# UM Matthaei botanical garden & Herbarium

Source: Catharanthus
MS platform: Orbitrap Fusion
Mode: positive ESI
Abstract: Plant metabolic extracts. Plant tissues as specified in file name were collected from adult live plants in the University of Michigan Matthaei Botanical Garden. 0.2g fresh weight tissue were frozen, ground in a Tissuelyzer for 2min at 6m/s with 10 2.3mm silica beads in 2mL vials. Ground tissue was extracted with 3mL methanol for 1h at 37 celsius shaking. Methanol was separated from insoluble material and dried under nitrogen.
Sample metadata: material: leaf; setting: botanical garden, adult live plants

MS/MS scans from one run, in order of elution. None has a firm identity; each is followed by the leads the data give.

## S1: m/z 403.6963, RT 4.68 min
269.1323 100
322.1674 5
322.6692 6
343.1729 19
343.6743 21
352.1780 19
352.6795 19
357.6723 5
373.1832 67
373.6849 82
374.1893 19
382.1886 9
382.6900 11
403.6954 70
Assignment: Neutral losses: CH2O to 373.6849, C2H4O2 to 343.6743.

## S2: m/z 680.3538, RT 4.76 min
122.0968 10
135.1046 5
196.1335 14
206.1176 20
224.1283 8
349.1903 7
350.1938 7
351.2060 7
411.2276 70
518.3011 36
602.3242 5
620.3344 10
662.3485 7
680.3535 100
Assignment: Neutral losses: C2H4O2 to 620.3344, C6H10O5 to 518.3011. Small ions: 122.0968 C8H12N+.

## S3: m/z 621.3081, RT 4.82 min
120.0809 6 C8H10N+
144.0810 6 C10H10N+
156.0804 8 C11H10N+
173.1073 23 C11H13N2+
197.1074 9 C13H13N2+
215.1178 10 C13H15N2O+
223.1235 8 C15H15N2+
346.1810 11 C23H24NO2+
358.1801 16 C24H24NO2+
363.2065 28 C23H27N2O2+
375.2065 100 C24H27N2O2+
559.3062 46 C36H39N4O2+
577.3173 29 C36H41N4O3+
621.3079 63 C37H41N4O5+ (precursor)
Assignment: C37H41N4O5+; most likely C37H40N4O5 as [M+H]+. No structure assigned. (p = 0.79)

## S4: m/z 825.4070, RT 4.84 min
144.0812 5 C10H10N+
254.0819 6 C15H12NO3+
256.0975 7 C15H14NO3+
267.1490 15 C17H19N2O+
272.1284 5 C16H18NO3+
285.1610 6 C17H21N2O2+
369.1809 49 C21H25N2O4+
457.2350 5 C25H33N2O6+
481.2365 5 C32H33O4+
538.2711 7 C33H36N3O4+
541.2558 10 C29H37N2O8+
556.2808 35 C33H38N3O5+
663.3523 27
825.4067 100 C46H57N4O10+ (precursor)
Assignment: C46H57N4O10+; most likely C46H56N4O10 as [M+H]+. No structure assigned. (p = 0.83)

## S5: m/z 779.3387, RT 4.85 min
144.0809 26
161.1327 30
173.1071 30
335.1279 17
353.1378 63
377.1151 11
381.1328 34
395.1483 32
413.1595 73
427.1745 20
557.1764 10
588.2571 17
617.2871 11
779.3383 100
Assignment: Neutral losses: C6H10O5 to 617.2871. Small ions: 173.1071 C11H13N2+, 161.1327 C12H17+, 144.0809 C10H10N+.

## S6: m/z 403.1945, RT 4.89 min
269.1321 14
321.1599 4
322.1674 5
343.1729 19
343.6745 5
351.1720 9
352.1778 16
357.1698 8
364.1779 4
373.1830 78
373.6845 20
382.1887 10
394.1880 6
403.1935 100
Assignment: Neutral losses: CH2O to 373.1830, C2H4O2 to 343.1729.

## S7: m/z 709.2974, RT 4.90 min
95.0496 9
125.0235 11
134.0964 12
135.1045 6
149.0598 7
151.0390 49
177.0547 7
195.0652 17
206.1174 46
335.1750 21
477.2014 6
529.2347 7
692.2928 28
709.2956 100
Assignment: Neutral losses: C6H12O6 to 529.2347. Small ions: 134.0964 C9H12N+, 125.0235 C6H5O3+, 95.0496 C6H7O+. Candidate ion formulas, none certain: C37H45N2O12+ (score 0.27, explains 100%).

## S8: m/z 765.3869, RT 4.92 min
228.1017 18 C14H14NO2+
240.1228 3
415.2224 5 C23H31N2O5+
427.2224 100 C24H31N2O5+
642.3176 25 C37H44N3O7+
765.3859 22 C44H53N4O8+ (precursor)
Assignment: Tentative composition C44H53N4O8+. This scan alone may not settle the call. (p = 0.70)
